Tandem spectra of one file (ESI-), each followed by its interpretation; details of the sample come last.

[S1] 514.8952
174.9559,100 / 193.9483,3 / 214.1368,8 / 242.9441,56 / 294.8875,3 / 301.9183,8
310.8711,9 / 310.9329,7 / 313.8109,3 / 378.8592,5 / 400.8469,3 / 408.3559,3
Likely inorganic or metal-containing ion. Elutes at 285 s. Collision energy 25.

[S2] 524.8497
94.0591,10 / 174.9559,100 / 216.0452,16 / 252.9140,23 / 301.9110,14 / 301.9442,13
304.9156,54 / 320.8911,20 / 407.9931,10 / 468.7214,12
Likely inorganic or metal-containing ion. Elutes at 285 s. Collision energy 25.

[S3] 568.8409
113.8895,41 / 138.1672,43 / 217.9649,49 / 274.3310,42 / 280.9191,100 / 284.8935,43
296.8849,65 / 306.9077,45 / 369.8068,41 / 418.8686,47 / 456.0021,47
Likely inorganic or metal-containing ion. Elutes at 286 s. Collision energy 25.

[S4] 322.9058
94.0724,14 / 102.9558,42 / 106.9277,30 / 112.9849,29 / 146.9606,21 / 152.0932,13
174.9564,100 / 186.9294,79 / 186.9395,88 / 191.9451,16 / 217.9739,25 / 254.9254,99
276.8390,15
Likely inorganic or metal-containing ion. The spectrum may be mixed. Elutes at 288 s. Collision energy 25.

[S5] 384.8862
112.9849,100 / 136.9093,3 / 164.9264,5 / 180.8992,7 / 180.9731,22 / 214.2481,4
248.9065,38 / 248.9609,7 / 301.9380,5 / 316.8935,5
Likely inorganic or metal-containing ion. The spectrum may be mixed. Elutes at 289 s. Collision energy 25.

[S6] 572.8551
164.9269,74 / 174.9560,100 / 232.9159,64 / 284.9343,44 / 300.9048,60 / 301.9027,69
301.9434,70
Likely inorganic or metal-containing ion. Elutes at 290 s. Collision energy 25.

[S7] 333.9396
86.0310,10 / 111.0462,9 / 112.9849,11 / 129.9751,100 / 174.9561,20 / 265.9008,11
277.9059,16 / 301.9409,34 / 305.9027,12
Likely inorganic or metal-containing ion. Elutes at 292 s. Collision energy 25.

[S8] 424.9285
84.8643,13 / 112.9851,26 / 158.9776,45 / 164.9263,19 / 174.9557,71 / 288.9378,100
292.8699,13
Likely inorganic or metal-containing ion. The spectrum may be mixed. Elutes at 292 s. Collision energy 25.

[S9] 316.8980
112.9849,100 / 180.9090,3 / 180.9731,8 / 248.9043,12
Likely inorganic or metal-containing ion. The spectrum may be mixed. Elutes at 293 s. Collision energy 25.

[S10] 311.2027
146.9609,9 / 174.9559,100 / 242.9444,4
Best ion formula, uncertain: C21H27O2-. Some main peaks are unassigned, so the spectrum may be mixed. The spectrum may be mixed. Elutes at 302 s. Collision energy 25.

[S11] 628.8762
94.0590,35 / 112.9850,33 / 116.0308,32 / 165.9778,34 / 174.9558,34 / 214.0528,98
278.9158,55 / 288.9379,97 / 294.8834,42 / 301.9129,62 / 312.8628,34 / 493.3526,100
Likely inorganic or metal-containing ion. Elutes at 303 s. Collision energy 25.

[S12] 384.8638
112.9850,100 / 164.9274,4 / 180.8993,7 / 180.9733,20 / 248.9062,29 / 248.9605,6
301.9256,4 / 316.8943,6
Likely inorganic or metal-containing ion. The spectrum may be mixed. Elutes at 304 s. Collision energy 25.

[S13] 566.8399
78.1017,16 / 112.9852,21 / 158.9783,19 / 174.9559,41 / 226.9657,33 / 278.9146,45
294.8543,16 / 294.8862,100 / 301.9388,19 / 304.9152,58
Likely inorganic or metal-containing ion. Elutes at 316 s. Collision energy 25.

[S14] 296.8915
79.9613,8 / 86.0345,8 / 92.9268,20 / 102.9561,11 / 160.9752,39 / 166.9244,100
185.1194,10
Likely inorganic or metal-containing ion. The spectrum may be mixed. Elutes at 316 s. Collision energy 25.

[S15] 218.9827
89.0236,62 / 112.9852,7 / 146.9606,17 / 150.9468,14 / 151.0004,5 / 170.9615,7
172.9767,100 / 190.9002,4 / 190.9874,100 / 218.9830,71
Likely inorganic or metal-containing ion. Elutes at 317 s. Collision energy 25.

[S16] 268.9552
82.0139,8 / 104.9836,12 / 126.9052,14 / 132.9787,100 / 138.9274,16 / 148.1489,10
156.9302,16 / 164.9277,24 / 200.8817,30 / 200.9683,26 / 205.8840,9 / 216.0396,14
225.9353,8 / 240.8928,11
Likely inorganic or metal-containing ion. Elutes at 317 s. Collision energy 25.

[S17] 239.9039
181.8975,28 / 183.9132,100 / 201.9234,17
Likely inorganic or metal-containing ion. Elutes at 318 s. Collision energy 25.

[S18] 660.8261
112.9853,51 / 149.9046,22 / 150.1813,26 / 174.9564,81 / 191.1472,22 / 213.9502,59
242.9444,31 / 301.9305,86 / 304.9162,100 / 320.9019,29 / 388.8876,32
Likely inorganic or metal-containing ion. Elutes at 318 s. Collision energy 25.

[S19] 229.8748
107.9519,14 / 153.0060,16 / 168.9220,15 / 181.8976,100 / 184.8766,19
Likely inorganic or metal-containing ion. Elutes at 319 s. Collision energy 25.

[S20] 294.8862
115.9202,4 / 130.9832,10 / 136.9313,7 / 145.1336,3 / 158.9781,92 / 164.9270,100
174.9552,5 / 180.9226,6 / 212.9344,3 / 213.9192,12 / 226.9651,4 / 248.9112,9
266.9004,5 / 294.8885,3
Likely inorganic or metal-containing ion. The spectrum may be mixed. Elutes at 320 s. Collision energy 25.

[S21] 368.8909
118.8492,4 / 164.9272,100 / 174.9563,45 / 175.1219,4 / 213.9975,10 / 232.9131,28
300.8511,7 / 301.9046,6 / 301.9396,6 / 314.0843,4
Likely inorganic or metal-containing ion. Elutes at 322 s. Collision energy 25.

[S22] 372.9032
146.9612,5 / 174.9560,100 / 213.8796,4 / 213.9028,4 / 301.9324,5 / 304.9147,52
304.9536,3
Likely inorganic or metal-containing ion. Elutes at 323 s. Collision energy 25.

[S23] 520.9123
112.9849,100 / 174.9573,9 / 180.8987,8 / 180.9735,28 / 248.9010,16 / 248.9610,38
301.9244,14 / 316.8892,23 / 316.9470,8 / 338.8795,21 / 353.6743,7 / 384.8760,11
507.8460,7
Likely inorganic or metal-containing ion. Elutes at 323 s. Collision energy 25.

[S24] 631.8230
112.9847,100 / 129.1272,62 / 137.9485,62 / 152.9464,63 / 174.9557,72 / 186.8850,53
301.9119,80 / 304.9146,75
Likely inorganic or metal-containing ion. Elutes at 328 s. Collision energy 25.

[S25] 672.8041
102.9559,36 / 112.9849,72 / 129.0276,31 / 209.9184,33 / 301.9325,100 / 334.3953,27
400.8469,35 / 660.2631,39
Likely inorganic or metal-containing ion. Elutes at 330 s. Collision energy 25.

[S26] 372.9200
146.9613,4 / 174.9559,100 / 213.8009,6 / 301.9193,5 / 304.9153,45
Likely inorganic or metal-containing ion. Elutes at 331 s. Collision energy 25.

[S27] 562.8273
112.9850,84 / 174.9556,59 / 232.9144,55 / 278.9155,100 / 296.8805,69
Likely inorganic or metal-containing ion. Elutes at 332 s. Collision energy 25.

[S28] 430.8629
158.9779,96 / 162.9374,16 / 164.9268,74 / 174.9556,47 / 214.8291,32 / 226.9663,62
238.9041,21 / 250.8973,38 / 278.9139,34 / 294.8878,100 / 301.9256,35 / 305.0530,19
Likely inorganic or metal-containing ion. Elutes at 334 s. Collision energy 25.

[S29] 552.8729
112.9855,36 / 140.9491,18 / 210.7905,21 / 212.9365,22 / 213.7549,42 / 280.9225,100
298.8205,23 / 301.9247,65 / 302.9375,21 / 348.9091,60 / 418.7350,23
Likely inorganic or metal-containing ion. Elutes at 334 s. Collision energy 25.

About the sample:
Source: Homo sapiens
Mass spectrometer: ABI Sciex 6600 TripleTOF
Preparation in this study: Cells washed with PBS, extracted with cold methanol/acetonitrile (1:1), dried, redissolved in acetonitrile/water; HILIC (BEH Amide) with ammonium acetate/hydroxide and acetonitrile gradient; AB Sciex 6600 TripleTOF, positive and negative modes.
This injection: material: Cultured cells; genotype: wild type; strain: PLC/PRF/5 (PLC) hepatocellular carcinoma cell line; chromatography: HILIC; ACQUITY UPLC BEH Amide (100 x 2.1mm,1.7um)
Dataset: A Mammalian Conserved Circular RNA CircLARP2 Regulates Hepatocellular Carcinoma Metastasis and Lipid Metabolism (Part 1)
